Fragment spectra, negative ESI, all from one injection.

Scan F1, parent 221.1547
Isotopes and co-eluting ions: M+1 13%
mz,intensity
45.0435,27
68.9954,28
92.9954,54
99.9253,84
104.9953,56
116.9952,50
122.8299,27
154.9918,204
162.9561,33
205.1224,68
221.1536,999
C14H21O2-; most likely C14H22O2 as [M-H]-. No structure assigned. Observed at 9.9 min. Collision energy 35.

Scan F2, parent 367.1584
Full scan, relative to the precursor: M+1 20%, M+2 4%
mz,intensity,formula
96.9595,999,HO4S-
367.1574,123,C19H27O5S- precursor
Likely dehydroepiandrosterone sulfate, CC12CCC3C(CC=C4CC(OS(=O)(=O)O)CCC43C)C1CCC2=O or a close isomer (C19H28O5S, [M-H]-). This scan alone may not settle the call. (p = 0.73). Observed at 10.1 min. Collision energy 35.
Candidates for C19H28O5S [M-H]-, with the chance of each: dehydroepiandrosterone sulfate, CC12CCC3C(CC=C4CC(OS(=O)(=O)O)CCC43C)C1CCC2=O: 0.22 | CC1CC2C(CC=C3CC(OS(=O)(=O)O)CCC32C)C2CCC(=O)C12: 0.04 | something else: 0.74

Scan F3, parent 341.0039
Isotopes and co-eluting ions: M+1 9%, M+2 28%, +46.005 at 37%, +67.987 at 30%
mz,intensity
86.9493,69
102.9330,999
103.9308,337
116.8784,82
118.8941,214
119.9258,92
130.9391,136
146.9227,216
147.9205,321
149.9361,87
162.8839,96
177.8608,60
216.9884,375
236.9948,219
Reads as nickel adduct ion (NiC10H11N4O6-). (p = 0.56). Observed at 9.9 min. Collision energy 35.

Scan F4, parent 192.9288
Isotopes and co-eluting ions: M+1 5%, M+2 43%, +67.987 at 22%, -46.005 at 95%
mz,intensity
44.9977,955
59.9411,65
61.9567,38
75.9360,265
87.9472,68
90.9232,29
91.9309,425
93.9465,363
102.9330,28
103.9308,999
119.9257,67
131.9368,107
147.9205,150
Likely inorganic or metal-containing ion. (p = 0.80). Observed at 10.1 min. Collision energy 35.

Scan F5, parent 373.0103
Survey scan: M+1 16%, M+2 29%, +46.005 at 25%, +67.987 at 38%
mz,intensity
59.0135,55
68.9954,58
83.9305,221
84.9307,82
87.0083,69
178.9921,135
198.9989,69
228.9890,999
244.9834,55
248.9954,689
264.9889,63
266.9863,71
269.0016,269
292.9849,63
Formula candidates: C16H9ClF3O5- (score 0.19, explains 75%). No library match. Observed at 10.1 min. Collision energy 35.

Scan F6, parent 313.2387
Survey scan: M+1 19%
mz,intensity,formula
57.0342,110,C3H5O-
59.0134,121,C2H3O2-
87.0083,136,C3H3O3-
92.9953,81,
116.9955,81,
128.9955,91,
132.9902,64,
140.9952,81,
161.0015,72,
178.9922,125,
251.2368,731,C17H31O- (loss of CH2O3)
272.9940,111,
295.2268,579,C18H31O3- (loss of H2O)
313.2375,999,C18H33O4- precursor
Tentatively the lipid FA 18:1;O2 (C18H34O4, [M-H]-). (p = 0.59). Observed at 10.0 min. Collision energy 35.

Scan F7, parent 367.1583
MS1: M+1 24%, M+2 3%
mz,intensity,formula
96.9596,999,HO4S-
367.1577,127,C19H27O5S- precursor
Tentatively dehydroepiandrosterone sulfate, CC12CCC3C(CC=C4CC(OS(=O)(=O)O)CCC43C)C1CCC2=O (C19H28O5S, [M-H]-). Class: Steroids and steroid derivatives. This scan alone may not settle the call. (p = 0.67). Observed at 10.1 min. Collision energy 35.
Candidates for C19H28O5S [M-H]-, with the chance of each: dehydroepiandrosterone sulfate, CC12CCC3C(CC=C4CC(OS(=O)(=O)O)CCC43C)C1CCC2=O: 0.67 | CC1CC2C(CC=C3CC(OS(=O)(=O)O)CCC32C)C2CCC(=O)C12: 0.07 | testosterone sulfate, CC12CCC(=O)C=C1CCC1C2CCC2(C)C(OS(=O)(=O)O)CCC12: 0.03 | something else: 0.23

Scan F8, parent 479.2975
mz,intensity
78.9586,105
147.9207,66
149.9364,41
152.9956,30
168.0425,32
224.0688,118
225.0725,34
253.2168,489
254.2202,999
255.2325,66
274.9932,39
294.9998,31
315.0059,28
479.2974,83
Tentative composition C23H45NO7P-. The selected precursor is its M+1 isotope peak. The spectrum may be mixed. Observed at 10.0 min. Collision energy 35.

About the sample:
Species: Homo sapiens
Mass spectrometer: Thermo Orbitrap Fusion Lumos Tribrid
Treatment: CD19 CAR T cell therapy
Time: day 28 after CAR T infusion
Clinical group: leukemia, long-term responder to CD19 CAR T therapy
Material: bone marrow serum
Method: reversed-phase negative
Sample metadata: sample source: Bone marrow serum
Data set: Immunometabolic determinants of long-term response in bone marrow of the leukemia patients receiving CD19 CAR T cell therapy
